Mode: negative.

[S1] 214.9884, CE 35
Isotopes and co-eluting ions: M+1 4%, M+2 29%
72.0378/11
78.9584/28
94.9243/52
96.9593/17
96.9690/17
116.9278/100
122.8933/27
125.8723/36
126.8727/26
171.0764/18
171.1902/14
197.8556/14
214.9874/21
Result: Reads as inorganic or metal-containing ion. Confidence 0.80. It comes off at 109 s.

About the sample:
Organism or sample type: Homo sapiens
Mass spectrometer: Thermo Fusion Tribrid Orbitrap
Preparation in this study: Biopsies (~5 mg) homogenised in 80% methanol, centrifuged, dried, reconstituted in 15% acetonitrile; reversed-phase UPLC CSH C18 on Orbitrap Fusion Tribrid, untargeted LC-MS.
Material: colon biopsy
Treatment: none (non-IBD control)
Clinical group: non-IBD control
Sample: factor: Control; sample source: Biopsy
Dataset: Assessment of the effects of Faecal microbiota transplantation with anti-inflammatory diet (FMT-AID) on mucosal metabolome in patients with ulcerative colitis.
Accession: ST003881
